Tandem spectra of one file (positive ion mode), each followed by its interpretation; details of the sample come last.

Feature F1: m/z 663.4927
(128.0302 14)
(284.8139 8)
(334.2363 17) [C20H32NO3+]
(335.2311 7)
(403.2589 19)
(421.2673 131) [C21H38N2NaO5+]
(422.2713 29)
(530.4545 6)
(531.4594 5) [C31H63O6+]
(558.4446 15) [C33H61NNaO4+]
(559.4476 9) [C34H59N2O4+]
(576.4606 126)
(577.4617 42)
(578.4684 15)
(601.4969 13)
(645.4865 33)
(646.4880 17) [C36H67N2NaO6+•]
(663.4938 999) [C36H68N2NaO7+ precursor]
ID: Tentatively Topostin D (D640), CCCCCCCCCCCCCC(CC(=O)NCC(=O)NC(CO)C(=O)O)OC(=O)CCCCCCCCCCCC(C)C or a related isomer (C36H68N2O7, [M+Na]+). Class: Carboxylic acids and derivatives. Elutes at 590 s.
Chance of each structure for C36H68N2O7 [M+Na]+: CC(C)CCCCCCCCCCCC(=O)OC(CCCCCCCCCCC(C)C)CC(=O)NCC(=O)NC(CO)C(=O)O (30%) | Topostin D (D640), CCCCCCCCCCCCCC(CC(=O)NCC(=O)NC(CO)C(=O)O)OC(=O)CCCCCCCCCCCC(C)C (11%) | NAGlySer 15:0/16:0, CCCCCCCCCCCCCCC(=O)OC(CCCCCCCC)CCCCCCC(=O)NCC(=O)NC(CO)C(=O)O (4%) | CC(C)CCCCCCCCCCCC(CC(=O)NCC(=O)NC(CO)C(=O)O)OC(=O)CCCCCCCCCCC(C)C (in silico) (3%) | other (52%)

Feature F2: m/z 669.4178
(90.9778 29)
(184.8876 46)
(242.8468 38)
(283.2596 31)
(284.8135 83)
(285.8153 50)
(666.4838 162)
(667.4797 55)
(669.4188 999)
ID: Composition C34H62NaO11+; not identified further. This ion alone may not settle the call. Elutes at 593 s.

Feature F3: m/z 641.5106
(106.0504 140) [C3H8NO3+]
(116.0315 65)
(145.0603 470) [C5H9N2O3+]
(163.0709 110) [C5H11N2O4+]
(219.2096 98) [C16H27+]
(237.2212 999) [C16H29O+]
(238.2233 256)
(266.2473 541) [C17H32NO+]
(267.2539 87)
(280.2674 54)
(284.2599 73)
(294.2419 766) [C18H32NO2+]
(295.2459 171)
(312.2515 245) [C18H34NO3+]
(381.2742 250) [C21H37N2O4+]
(399.2879 199)
(400.2863 58)
(623.4944 80) [C36H67N2O6+ (H2O lost)]
ID: C36H69N2O7+; most likely C36H68N2O7 as [M+H]+. No structure assigned. Class: Carboxylic acids and derivatives. Elutes at 590 s.
Chance of each structure for C36H68N2O7 [M+H]+: Topostin D (D640), CCCCCCCCCCCCCC(CC(=O)NCC(=O)NC(CO)C(=O)O)OC(=O)CCCCCCCCCCCC(C)C (21%) | CC(C)CCCCCCCCCCCC(=O)OC(CCCCCCCCCCC(C)C)CC(=O)NCC(=O)NC(CO)C(=O)O (20%) | NAGlySer 15:0/16:0, CCCCCCCCCCCCCCC(=O)OC(CCCCCCCC)CCCCCCC(=O)NCC(=O)NC(CO)C(=O)O (13%) | other (46%)

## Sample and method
Source: Homo sapiens
Instrument: maXis
Preparation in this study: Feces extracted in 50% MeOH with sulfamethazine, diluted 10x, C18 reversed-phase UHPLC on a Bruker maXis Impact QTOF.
Sample: material: feces; treatment: no buffer; extract: 50% methanol; clinical group: HIV infection with opioid and methamphetamine addiction; method: C18 RP-UHPLC, Bruker maXis Impact
Title: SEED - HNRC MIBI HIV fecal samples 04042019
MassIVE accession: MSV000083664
